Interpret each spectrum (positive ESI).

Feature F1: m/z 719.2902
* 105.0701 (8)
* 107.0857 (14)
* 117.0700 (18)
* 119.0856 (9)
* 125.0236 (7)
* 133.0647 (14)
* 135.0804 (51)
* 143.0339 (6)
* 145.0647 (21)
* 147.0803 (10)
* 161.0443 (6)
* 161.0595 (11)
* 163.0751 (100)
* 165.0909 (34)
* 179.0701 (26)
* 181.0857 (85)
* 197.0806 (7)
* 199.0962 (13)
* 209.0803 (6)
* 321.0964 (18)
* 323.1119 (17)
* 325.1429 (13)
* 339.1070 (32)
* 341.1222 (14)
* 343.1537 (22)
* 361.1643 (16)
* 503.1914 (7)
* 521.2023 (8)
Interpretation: Best ion formula, uncertain: C36H47O15+. RT = 289 s.
Peak formulas, by exact mass: m/z 105.0701 C8H9+; m/z 107.0857 C8H11+; m/z 117.0700 C9H9+; m/z 119.0856 C9H11+; m/z 125.0236 C6H5O3+; m/z 133.0647 C9H9O+; m/z 135.0804 C9H11O+; m/z 143.0339 C6H7O4+; m/z 145.0647 C10H9O+; m/z 147.0803 C10H11O+; m/z 161.0443 C6H9O5+; m/z 161.0595 C10H9O2+; m/z 163.0751 C10H11O2+; m/z 165.0909 C10H13O2+; m/z 179.0701 C10H11O3+; m/z 181.0857 C10H13O3+; m/z 197.0806 C10H13O4+; m/z 503.1914 C26H31O10+; m/z 521.2023 C26H33O11+

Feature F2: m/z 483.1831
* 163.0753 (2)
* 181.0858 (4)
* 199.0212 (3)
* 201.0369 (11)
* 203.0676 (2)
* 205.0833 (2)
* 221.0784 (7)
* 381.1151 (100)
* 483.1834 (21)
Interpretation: Ion C21H32NaO11+, likely [M+Na]+ of C21H32O11; structure open. RT = 289 s

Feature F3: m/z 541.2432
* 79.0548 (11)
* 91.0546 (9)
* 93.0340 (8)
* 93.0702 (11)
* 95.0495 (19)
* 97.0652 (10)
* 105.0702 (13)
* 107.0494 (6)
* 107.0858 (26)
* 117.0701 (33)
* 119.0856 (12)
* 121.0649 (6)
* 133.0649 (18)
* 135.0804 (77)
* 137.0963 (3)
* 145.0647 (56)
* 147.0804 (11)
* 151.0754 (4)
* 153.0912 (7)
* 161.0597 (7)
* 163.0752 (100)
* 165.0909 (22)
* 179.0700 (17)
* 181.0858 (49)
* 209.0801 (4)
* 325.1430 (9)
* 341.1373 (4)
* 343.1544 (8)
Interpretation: Best ion formula, uncertain: C30H37O9+. RT = 289 s.
Peak formulas, by exact mass: m/z 79.0548 C6H7+; m/z 91.0546 C7H7+; m/z 93.0340 C6H5O+; m/z 93.0702 C7H9+; m/z 95.0495 C6H7O+; m/z 97.0652 C6H9O+; m/z 105.0702 C8H9+; m/z 107.0494 C7H7O+; m/z 107.0858 C8H11+; m/z 117.0701 C9H9+; m/z 119.0856 C9H11+; m/z 121.0649 C8H9O+; m/z 133.0649 C9H9O+; m/z 135.0804 C9H11O+; m/z 145.0647 C10H9O+; m/z 147.0804 C10H11O+; m/z 153.0912 C9H13O2+; m/z 161.0597 C10H9O2+; m/z 163.0752 C10H11O2+; m/z 165.0909 C10H13O2+; m/z 179.0700 C10H11O3+; m/z 181.0858 C10H13O3+; m/z 343.1544 C20H23O5+

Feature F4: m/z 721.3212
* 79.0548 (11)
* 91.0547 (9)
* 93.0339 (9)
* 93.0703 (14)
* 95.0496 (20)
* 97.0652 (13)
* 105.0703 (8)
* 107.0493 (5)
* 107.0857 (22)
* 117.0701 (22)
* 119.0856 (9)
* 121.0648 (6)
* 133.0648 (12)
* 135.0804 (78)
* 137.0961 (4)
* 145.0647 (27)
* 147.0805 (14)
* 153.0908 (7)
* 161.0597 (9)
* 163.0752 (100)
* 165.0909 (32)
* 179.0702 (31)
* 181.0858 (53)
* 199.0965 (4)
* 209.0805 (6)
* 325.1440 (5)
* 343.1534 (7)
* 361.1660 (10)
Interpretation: By mass alone: 119.0856 C9H11+, 117.0701 C9H9+, 107.0857 C8H11+, 105.0703 C8H9+, 97.0652 C6H9O+, 95.0496 C6H7O+, 93.0703 C7H9+, 93.0339 C6H5O+, 91.0547 C7H7+, 79.0548 C6H7+. No formula scored well. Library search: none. RT = 290 s

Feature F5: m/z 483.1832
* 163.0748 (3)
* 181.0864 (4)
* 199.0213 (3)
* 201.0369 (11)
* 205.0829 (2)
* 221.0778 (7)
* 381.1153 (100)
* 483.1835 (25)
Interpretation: Ion C21H32NaO11+, likely [M+Na]+ of C21H32O11; structure open. RT = 290 s

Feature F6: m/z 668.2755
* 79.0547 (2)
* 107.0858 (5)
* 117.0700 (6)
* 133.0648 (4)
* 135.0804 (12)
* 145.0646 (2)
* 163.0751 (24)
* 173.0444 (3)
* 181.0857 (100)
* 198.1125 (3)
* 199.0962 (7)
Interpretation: By mass alone: 117.0700 C9H9+, 107.0858 C8H11+. No formula scored well. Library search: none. RT = 290 s

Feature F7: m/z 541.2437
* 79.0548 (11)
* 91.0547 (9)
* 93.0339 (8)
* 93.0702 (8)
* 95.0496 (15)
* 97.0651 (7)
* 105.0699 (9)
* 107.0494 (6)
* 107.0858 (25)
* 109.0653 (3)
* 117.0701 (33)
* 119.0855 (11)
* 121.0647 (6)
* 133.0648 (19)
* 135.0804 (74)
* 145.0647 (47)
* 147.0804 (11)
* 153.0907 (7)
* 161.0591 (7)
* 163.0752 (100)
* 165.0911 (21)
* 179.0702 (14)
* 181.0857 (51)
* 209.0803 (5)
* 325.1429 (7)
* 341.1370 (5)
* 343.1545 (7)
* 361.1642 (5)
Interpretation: Best ion formula, uncertain: C30H37O9+. RT = 291 s.
Peak formulas, by exact mass: m/z 79.0548 C6H7+; m/z 91.0547 C7H7+; m/z 93.0339 C6H5O+; m/z 93.0702 C7H9+; m/z 95.0496 C6H7O+; m/z 97.0651 C6H9O+; m/z 105.0699 C8H9+; m/z 107.0494 C7H7O+; m/z 107.0858 C8H11+; m/z 117.0701 C9H9+; m/z 119.0855 C9H11+; m/z 121.0647 C8H9O+; m/z 133.0648 C9H9O+; m/z 135.0804 C9H11O+; m/z 145.0647 C10H9O+; m/z 147.0804 C10H11O+; m/z 153.0907 C9H13O2+; m/z 163.0752 C10H11O2+; m/z 165.0911 C10H13O2+; m/z 179.0702 C10H11O3+; m/z 181.0857 C10H13O3+; m/z 343.1545 C20H23O5+

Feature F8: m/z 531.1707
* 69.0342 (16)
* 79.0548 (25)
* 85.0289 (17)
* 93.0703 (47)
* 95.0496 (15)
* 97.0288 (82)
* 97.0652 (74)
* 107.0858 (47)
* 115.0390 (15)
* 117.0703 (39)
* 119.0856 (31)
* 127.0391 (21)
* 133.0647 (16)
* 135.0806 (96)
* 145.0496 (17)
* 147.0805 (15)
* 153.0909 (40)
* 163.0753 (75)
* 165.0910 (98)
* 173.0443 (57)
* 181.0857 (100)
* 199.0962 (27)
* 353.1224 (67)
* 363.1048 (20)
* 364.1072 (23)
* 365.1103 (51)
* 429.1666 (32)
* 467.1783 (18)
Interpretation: Best ion formula, uncertain: C23H31O14+. RT = 292 s.
Peak formulas, by exact mass: m/z 69.0342 C4H5O+; m/z 79.0548 C6H7+; m/z 85.0289 C4H5O2+; m/z 93.0703 C7H9+; m/z 95.0496 C6H7O+; m/z 97.0288 C5H5O2+; m/z 97.0652 C6H9O+; m/z 107.0858 C8H11+; m/z 115.0390 C5H7O3+; m/z 117.0703 C9H9+; m/z 119.0856 C9H11+; m/z 127.0391 C6H7O3+; m/z 133.0647 C9H9O+; m/z 135.0806 C9H11O+; m/z 145.0496 C6H9O4+; m/z 147.0805 C10H11O+; m/z 153.0909 C9H13O2+; m/z 163.0753 C10H11O2+; m/z 165.0910 C10H13O2+; m/z 173.0443 C7H9O5+; m/z 181.0857 C10H13O3+; m/z 365.1103 C14H21O11+

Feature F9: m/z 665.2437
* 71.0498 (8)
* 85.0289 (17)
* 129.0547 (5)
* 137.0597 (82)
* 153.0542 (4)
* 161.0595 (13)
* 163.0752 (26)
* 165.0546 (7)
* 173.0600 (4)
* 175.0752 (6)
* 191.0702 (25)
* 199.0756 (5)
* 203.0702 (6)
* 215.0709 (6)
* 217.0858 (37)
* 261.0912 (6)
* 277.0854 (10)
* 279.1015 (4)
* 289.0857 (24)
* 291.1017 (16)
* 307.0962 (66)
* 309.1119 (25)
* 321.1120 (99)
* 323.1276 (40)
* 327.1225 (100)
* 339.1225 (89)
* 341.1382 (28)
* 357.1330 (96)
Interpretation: The ion is C32H41O15+. RT = 292 s

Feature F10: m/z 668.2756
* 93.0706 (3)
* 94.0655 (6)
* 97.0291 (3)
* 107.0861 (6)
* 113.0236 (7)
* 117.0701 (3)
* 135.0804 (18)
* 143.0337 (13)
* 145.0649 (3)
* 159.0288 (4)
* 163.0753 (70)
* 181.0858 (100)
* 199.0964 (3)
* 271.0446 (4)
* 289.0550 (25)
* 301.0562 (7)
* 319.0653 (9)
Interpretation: By mass alone: 113.0236 C5H5O3+, 107.0861 C8H11+, 94.0655 C6H8N+. No formula scored well. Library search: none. RT = 293 s

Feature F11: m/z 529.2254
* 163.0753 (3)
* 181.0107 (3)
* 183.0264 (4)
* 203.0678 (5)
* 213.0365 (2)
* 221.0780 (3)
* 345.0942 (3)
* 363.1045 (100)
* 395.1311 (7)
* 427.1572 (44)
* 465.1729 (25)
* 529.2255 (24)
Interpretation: No formula scored well. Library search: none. RT = 293 s

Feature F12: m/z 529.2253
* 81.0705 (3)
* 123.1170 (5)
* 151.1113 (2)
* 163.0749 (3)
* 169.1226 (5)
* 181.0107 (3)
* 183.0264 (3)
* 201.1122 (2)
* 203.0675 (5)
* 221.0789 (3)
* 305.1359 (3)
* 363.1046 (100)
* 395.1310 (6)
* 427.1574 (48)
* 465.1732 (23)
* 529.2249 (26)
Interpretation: The ion is C23H38NaO12+. Another ion of the same compound would help confirm this. Much of the strong signal is not assigned to this ion. RT = 294 s

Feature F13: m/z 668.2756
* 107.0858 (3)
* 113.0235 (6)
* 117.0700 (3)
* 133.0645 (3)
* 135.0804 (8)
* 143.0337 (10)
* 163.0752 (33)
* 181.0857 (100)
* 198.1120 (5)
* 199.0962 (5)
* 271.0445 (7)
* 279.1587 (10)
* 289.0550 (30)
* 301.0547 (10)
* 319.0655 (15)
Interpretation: Best ion formula, uncertain: C28H46NO17+. Another ion of the same compound would help confirm this. RT = 296 s.
Peak formulas, by exact mass: m/z 113.0235 C5H5O3+; m/z 135.0804 C9H11O+; m/z 143.0337 C6H7O4+; m/z 163.0752 C10H11O2+; m/z 181.0857 C10H13O3+

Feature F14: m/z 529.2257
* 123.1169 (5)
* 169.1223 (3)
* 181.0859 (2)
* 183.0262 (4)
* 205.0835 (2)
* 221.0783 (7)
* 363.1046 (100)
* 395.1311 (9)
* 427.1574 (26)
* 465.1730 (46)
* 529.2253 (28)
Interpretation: The ion is C23H38NaO12+. Another ion of the same compound would help confirm this. RT = 297 s

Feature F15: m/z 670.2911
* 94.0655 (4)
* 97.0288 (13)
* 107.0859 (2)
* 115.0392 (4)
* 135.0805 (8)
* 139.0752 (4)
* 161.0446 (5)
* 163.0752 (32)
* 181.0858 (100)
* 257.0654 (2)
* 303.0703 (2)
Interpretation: Best ion formula, uncertain: C28H48NO17+. RT = 298 s.
Peak formulas, by exact mass: m/z 97.0288 C5H5O2+; m/z 115.0392 C5H7O3+; m/z 135.0805 C9H11O+; m/z 161.0446 C6H9O5+; m/z 163.0752 C10H11O2+; m/z 181.0858 C10H13O3+

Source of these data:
Source: Valeriana officinalis
Acquired on: Orbitrap Fusion
Material: leaf
Setting: botanical garden, adult live plants
Project: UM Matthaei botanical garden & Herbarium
